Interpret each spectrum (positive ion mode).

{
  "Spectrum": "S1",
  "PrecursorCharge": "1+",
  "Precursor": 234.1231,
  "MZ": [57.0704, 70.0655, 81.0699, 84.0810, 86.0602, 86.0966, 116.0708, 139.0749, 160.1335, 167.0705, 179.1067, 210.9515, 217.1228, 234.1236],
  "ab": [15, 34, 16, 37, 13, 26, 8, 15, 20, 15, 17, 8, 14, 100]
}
Ion formula probably C12H16N3O2+. A better scan would help confirm this. (p = 0.76). It comes off at 113 s.
Peak assignments: 234.1236: C12H16N3O2+ precursor | 179.1067: C11H15O2+ (CHN3 lost) | 139.0749: C8H11O2+ (C4H5N3 lost) | 116.0708: C5H10NO2+ | 86.0966: C5H12N+ | 86.0602: C4H8NO+ | 84.0810: C5H10N+ | 81.0699: C6H9+ | 70.0655: C4H8N+ | 57.0704: C4H9+

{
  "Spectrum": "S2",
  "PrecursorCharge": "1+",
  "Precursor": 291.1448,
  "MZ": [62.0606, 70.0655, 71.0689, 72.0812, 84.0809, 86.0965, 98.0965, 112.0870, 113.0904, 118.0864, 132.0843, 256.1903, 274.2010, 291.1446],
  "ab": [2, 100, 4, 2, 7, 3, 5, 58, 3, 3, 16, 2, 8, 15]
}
Ion formula probably C14H19N4O3+. This spectrum alone may not be enough to confirm it. (p = 0.63). It comes off at 113 s.
Peak assignments: 291.1446: C14H19N4O3+ precursor | 112.0870: C5H10N3+ | 98.0965: C6H12N+ | 84.0809: C5H10N+ | 70.0655: C4H8N+
Possible structures for C14H18N4O3 [M+H]+ (probability): N=C(N)NCC(O)CC(=O)NC(=O)C=Cc1ccccc1 (in silico), p=11% | none of these, p=89%

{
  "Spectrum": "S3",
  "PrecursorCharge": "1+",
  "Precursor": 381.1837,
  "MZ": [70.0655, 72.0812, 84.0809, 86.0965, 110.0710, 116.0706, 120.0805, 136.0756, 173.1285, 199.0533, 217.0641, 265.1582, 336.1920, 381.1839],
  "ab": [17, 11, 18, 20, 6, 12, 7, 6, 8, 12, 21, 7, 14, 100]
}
By mass alone: 120.0805 C8H10N+, 116.0706 C5H10NO2+, 110.0710 C5H8N3+, 86.0965 C5H12N+, 84.0809 C5H10N+, 72.0812 C4H10N+, 70.0655 C4H8N+. Tentative formulas, best first: C19H29N2O4S+ 0.19. It comes off at 112 s.

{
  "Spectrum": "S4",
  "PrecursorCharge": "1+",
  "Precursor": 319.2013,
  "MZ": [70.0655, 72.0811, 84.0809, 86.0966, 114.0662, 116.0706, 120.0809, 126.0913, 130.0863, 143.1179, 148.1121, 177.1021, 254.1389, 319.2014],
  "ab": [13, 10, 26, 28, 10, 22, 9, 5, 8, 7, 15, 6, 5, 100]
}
Ion formula probably C18H27N2O3+. (p = 0.50). It comes off at 112 s.
Peak assignments: 319.2014: C18H27N2O3+ precursor | 177.1021: C10H13N2O+ | 148.1121: C10H14N+ | 143.1179: C7H15N2O+ | 130.0863: C6H12NO2+ | 126.0913: C7H12NO+ | 120.0809: C8H10N+ | 116.0706: C5H10NO2+ | 86.0966: C5H12N+ | 84.0809: C5H10N+ | 72.0811: C4H10N+ | 70.0655: C4H8N+

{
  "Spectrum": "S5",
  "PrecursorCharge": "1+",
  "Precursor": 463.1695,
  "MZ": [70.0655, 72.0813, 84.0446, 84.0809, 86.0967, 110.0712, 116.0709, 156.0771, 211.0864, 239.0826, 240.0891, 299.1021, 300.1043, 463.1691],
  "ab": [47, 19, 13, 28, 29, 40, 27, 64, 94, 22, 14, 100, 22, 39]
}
Likely metal adduct ion. (p = 0.65). It comes off at 111 s.

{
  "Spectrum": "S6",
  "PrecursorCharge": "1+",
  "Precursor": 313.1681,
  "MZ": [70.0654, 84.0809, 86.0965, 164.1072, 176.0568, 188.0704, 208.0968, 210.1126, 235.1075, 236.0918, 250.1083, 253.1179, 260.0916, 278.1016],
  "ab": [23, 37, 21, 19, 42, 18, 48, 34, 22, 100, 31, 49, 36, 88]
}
By mass alone: 86.0965 C5H12N+, 84.0809 C5H10N+, 70.0654 C4H8N+. It comes off at 112 s.

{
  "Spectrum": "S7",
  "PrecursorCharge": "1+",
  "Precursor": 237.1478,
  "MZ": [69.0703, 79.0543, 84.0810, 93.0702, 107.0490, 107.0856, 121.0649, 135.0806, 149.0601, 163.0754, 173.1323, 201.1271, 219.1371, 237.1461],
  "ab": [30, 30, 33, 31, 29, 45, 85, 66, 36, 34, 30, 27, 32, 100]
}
Losses from the precursor: H2O to 219.1371, 2 H2O to 201.1271, CH2O2 + H2O to 173.1323. By mass alone: 173.1323 C13H17+, 107.0856 C8H11+, 93.0702 C7H9+, 84.0810 C5H10N+, 79.0543 C6H7+, 69.0703 C5H9+. It comes off at 111 s.

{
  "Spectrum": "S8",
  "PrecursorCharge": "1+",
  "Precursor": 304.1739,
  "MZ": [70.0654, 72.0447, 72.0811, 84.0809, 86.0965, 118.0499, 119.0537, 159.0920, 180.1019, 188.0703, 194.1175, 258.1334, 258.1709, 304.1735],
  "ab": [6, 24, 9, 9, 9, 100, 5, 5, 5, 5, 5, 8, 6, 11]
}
Ion formula probably C14H26NO6+. (p = 0.62). It comes off at 113 s.
Peak assignments: 304.1735: C14H26NO6+ precursor | 258.1709: C13H24NO4+ (CH2O2 lost) | 258.1334: C12H20NO5+ (C2H6O lost) | 194.1175: C11H16NO2+ | 188.0703: C11H10NO2+ | 118.0499: C4H8NO3+ | 86.0965: C5H12N+ | 84.0809: C5H10N+ | 72.0811: C4H10N+ | 72.0447: C3H6NO+ | 70.0654: C4H8N+
Possible structures for C14H25NO6 [M+H]+ (probability): CC(C)(C)OC(=O)CN(CC(=O)O)CC(=O)OC(C)(C)C, p=22% | none of these, p=78%

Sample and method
Source: Mus musculus
Acquired on: Q Exactive
Preparation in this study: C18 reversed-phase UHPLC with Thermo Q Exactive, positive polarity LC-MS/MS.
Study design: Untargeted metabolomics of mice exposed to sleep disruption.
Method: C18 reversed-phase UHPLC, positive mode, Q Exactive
Strain: C57BL/6N
Treatment: sleep disruption (group not specified)
Project: ONR MouseStudy
